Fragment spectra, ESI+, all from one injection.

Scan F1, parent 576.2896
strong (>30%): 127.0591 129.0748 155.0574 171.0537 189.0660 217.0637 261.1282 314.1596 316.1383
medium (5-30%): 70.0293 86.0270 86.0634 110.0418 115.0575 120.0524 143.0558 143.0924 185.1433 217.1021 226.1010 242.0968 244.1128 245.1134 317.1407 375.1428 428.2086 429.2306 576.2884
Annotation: Fragments with one fitting formula: 143.0924 C5H11N4O+, 70.0293 C3H4NO+. Eluted at 2.8 min.

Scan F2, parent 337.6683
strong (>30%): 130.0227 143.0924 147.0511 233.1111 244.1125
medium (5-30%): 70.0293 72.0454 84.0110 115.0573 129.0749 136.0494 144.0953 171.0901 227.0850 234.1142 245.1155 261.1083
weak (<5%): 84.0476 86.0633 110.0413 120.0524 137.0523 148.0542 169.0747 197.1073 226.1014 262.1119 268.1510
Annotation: Fragments with one fitting formula: 70.0293 C3H4NO+. Eluted at 3.0 min.

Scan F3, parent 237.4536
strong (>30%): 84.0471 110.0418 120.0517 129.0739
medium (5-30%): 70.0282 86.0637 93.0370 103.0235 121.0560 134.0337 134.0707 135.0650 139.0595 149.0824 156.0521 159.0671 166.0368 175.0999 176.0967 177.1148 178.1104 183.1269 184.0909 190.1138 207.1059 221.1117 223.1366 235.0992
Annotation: No confident match or formula. Eluted at 3.0 min.

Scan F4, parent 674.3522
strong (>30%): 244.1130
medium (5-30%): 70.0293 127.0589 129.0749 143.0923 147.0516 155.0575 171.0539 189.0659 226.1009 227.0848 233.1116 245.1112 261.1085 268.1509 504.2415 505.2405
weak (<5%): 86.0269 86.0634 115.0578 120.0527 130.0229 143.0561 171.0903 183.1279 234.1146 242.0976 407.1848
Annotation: Fragments with one fitting formula: 143.0923 C5H11N4O+, 70.0293 C3H4NO+. Eluted at 3.1 min.

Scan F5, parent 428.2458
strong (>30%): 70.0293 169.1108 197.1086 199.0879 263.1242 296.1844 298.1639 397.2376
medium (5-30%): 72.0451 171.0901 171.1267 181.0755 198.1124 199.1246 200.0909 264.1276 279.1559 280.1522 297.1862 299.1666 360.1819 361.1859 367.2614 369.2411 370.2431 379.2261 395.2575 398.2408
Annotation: Precursor loses C5H8 to 360.1819. Fragments with one fitting formula: 70.0293 C3H4NO+. Eluted at 3.8 min.

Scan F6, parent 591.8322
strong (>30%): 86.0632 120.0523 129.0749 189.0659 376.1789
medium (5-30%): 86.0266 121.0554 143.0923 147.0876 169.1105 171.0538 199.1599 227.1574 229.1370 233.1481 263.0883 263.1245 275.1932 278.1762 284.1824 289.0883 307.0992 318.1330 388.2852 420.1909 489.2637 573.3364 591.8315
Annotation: Fragments with one fitting formula: 143.0923 C5H11N4O+. Eluted at 4.4 min.

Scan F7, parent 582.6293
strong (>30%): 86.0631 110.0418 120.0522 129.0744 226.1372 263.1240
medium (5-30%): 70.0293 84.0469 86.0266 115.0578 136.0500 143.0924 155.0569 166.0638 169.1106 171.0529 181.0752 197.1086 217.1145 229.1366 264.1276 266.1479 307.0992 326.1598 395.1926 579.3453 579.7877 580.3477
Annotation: Fragments with one fitting formula: 143.0924 C5H11N4O+, 136.0500 C6H6N3O+, 70.0293 C3H4NO+. Eluted at 4.6 min.

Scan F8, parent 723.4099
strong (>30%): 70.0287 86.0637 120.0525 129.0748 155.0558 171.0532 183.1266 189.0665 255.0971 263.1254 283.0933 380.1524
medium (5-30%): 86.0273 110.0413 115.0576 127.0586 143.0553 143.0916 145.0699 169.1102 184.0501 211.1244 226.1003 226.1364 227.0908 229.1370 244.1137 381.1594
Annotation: Fragments with one fitting formula: 70.0287 C3H4NO+. Eluted at 4.6 min.

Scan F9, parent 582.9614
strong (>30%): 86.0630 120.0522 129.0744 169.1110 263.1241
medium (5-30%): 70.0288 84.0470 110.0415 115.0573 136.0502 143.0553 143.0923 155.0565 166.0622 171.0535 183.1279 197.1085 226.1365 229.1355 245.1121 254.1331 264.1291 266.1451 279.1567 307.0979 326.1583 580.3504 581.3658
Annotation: Fragments with one fitting formula: 143.0923 C5H11N4O+, 70.0288 C3H4NO+. Eluted at 4.6 min.

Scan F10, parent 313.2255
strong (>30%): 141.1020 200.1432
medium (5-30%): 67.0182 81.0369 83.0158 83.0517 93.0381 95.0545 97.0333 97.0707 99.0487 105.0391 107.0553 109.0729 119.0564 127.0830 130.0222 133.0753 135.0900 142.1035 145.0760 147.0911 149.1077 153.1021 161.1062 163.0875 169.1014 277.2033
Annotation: Precursor loses 2 H2O to 277.2033. Fragments with one fitting formula: 153.1021 C8H13N2O+, 149.1077 C9H13N2+, 147.0911 C9H11N2+, 145.0760 C9H9N2+, 141.1020 C7H13N2O+, 67.0182 C4H3O+. Eluted at 4.7 min.

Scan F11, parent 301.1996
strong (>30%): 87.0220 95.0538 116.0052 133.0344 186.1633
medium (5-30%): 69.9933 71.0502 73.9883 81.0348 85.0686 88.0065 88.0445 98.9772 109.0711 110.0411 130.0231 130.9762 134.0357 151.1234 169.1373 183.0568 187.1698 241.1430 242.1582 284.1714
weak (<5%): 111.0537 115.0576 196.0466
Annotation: Precursor loses NH3 to 284.1714. Fragments with one fitting formula: 151.1234 C9H15N2+. Eluted at 4.8 min.

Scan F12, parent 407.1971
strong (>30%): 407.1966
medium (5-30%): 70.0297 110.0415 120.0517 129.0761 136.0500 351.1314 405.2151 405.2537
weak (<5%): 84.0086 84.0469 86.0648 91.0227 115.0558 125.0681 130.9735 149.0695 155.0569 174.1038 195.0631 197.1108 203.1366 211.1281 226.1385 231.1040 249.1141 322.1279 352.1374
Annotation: Fragments with one fitting formula: 136.0500 C6H6N3O+, 84.0086 C3H2NO2+. Eluted at 4.8 min.

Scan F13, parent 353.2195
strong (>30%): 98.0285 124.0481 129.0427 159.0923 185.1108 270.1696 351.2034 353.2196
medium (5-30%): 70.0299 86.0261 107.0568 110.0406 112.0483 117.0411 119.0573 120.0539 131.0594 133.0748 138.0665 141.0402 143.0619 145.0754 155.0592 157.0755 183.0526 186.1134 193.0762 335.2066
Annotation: Fragments with one fitting formula: 157.0755 C10H9N2+, 138.0665 C6H8N3O+. Eluted at 4.8 min.

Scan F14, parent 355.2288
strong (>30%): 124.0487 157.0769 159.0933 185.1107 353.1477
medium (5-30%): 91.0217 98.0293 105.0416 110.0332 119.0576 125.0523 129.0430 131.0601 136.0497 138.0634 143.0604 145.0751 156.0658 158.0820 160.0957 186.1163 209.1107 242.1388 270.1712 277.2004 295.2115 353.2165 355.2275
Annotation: Fragments with one fitting formula: 143.0604 C9H7N2+, 131.0601 C8H7N2+. Eluted at 4.9 min.

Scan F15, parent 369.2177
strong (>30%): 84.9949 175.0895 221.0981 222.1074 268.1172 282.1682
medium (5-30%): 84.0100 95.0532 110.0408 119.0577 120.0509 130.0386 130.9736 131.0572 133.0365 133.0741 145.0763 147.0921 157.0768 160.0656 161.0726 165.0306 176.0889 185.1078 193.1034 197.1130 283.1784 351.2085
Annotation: Fragments with one fitting formula: 147.0921 C9H11N2+, 145.0763 C9H9N2+. Eluted at 5.0 min.

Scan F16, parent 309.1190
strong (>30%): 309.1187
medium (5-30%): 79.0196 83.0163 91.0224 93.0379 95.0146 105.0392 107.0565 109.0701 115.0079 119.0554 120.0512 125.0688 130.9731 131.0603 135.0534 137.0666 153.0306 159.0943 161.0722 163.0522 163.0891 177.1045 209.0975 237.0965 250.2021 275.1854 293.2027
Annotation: Fragments with one fitting formula: 131.0603 C8H7N2+. Eluted at 5.0 min.

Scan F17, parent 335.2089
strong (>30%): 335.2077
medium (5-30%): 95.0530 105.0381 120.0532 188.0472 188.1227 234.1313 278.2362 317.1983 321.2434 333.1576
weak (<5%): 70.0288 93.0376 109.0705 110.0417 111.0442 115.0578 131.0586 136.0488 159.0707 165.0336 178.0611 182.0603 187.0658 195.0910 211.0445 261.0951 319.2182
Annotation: Precursor loses H2O to 317.1983. Fragments with one fitting formula: 111.0442 C6H7O2+, 70.0288 C3H4NO+. Eluted at 5.0 min.

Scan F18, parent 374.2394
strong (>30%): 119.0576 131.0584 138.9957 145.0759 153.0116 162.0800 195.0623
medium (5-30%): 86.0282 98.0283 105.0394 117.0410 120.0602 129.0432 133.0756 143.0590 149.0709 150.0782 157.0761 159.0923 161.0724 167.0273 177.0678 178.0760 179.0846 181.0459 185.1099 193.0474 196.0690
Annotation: Fragments with one fitting formula: 157.0761 C10H9N2+, 145.0759 C9H9N2+, 133.0756 C8H9N2+. Eluted at 6.3 min.

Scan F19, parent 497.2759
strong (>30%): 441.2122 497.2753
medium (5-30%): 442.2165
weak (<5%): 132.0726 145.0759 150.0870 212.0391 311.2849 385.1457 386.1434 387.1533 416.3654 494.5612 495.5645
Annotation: Precursor loses C4H8 to 441.2122. Fragments with one fitting formula: 145.0759 C9H9N2+. Eluted at 6.5 min.

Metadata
Organism listed for the study: Skin microbe isolates
Instrument: impact HD
Study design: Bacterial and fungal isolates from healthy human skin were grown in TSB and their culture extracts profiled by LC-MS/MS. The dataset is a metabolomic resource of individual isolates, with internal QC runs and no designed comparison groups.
Material: culture extract of skin isolate
Medium: TSB
Extract: SPE HLB, 100% MeOH elution
Setting: human skin isolate
Dataset: Human Skin Microbiome Isolates
Tags: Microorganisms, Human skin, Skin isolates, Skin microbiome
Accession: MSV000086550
